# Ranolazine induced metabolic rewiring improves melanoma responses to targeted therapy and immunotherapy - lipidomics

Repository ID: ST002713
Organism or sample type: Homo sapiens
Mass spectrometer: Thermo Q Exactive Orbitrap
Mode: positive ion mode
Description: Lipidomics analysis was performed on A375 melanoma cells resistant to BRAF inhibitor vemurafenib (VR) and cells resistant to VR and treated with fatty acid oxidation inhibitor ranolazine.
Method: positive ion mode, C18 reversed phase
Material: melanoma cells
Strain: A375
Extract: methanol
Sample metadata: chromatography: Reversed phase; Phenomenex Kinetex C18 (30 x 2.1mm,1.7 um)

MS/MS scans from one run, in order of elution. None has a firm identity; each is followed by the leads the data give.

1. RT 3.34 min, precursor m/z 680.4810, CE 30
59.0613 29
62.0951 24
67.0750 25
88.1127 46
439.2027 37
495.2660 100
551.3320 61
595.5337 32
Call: The ion is C42H67NO4P+. This ion alone may not settle the call.

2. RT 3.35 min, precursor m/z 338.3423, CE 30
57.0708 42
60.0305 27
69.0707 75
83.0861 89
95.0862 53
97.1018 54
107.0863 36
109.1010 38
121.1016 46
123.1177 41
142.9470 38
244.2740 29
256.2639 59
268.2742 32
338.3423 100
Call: C22H44NO+; most likely C22H43NO as [M+H]+. No structure assigned. Likely class: Fatty Acyls. Confidence 0.89.
Peaks:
m/z 57.0708 C4H9+
m/z 69.0707 C5H9+
m/z 83.0861 C6H11+
m/z 95.0862 C7H11+
m/z 97.1018 C7H13+
m/z 107.0863 C8H11+
m/z 109.1010 C8H13+
m/z 121.1016 C9H13+
m/z 123.1177 C9H15+
m/z 256.2639 C16H34NO+ (C6H10 lost)
m/z 338.3423 precursor

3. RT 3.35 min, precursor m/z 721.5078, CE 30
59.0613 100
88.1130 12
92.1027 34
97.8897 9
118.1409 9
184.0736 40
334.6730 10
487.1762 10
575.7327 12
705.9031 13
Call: By mass alone: 88.1130 C5H14N+, 59.0613 C2H7N2+.

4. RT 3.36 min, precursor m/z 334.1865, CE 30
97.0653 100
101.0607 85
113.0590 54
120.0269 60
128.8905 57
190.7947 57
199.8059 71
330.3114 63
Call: Tentative composition C15H28NO7+. A better scan would help confirm this. Much of the strong signal is not assigned to this ion.

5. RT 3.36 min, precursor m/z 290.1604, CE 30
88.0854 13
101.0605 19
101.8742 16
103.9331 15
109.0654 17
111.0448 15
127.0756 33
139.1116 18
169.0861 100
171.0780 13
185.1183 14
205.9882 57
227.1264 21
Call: Tentative composition C13H24NO6+. This spectrum alone may not be enough to confirm it. Confidence 0.77.
Peaks:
m/z 101.0605 C5H9O2+
m/z 109.0654 C7H9O+
m/z 111.0448 C6H7O2+
m/z 127.0756 C7H11O2+
m/z 139.1116 C9H15O+
m/z 169.0861 C9H13O3+
m/z 185.1183 C10H17O3+

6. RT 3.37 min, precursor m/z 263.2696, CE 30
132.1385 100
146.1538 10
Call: Tentative composition C14H35N2O2+. A better scan would help confirm this. Confidence 0.82.
Peaks:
m/z 132.1385 C7H18NO+
m/z 146.1538 C8H20NO+

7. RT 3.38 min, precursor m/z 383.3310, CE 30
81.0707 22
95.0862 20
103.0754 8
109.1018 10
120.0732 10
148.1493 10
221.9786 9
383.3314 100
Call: Tentative composition C27H43O+. Confidence 0.75.
Peaks:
m/z 81.0707 C6H9+
m/z 95.0862 C7H11+
m/z 109.1018 C8H13+
m/z 383.3314 precursor
Chance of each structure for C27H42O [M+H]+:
35% 3,5-cholestadien-7-one, CC(C)CCCC(C)C1CCC2C3C(=O)C=C4C=CCCC4(C)C3CCC12C
11% CC(C)CCCC(C)C1CCC2C3C(C=O)=C4C=CCCC4(C)C3CCC12C
5% CC(C)CCCC(C)C1CCC2C3CC=C4C(=O)C=CCC4(C)C3CCC12C
49% something else

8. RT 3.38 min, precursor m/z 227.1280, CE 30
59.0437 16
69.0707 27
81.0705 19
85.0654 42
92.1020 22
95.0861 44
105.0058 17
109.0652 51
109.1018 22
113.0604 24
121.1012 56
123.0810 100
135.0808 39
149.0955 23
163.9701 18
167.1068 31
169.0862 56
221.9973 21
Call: C12H19O4+; most likely C12H18O4 as [M+H]+. No structure assigned. Confidence 0.83. The spectrum may be mixed.
Peaks:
m/z 69.0707 C5H9+
m/z 81.0705 C6H9+
m/z 85.0654 C5H9O+
m/z 95.0861 C7H11+
m/z 109.0652 C7H9O+
m/z 109.1018 C8H13+
m/z 113.0604 C6H9O2+
m/z 121.1012 C9H13+
m/z 123.0810 C8H11O+
m/z 135.0808 C9H11O+ (C3H8O3 lost)
m/z 167.1068 C10H15O2+ (C2H4O2 lost)
m/z 169.0862 C9H13O3+ (C3H6O lost)
Chance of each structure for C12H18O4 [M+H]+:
15% bis(prop-2-enyl) hexanedioate, C=CCOC(=O)CCCCC(=O)OCC=C
85% something else
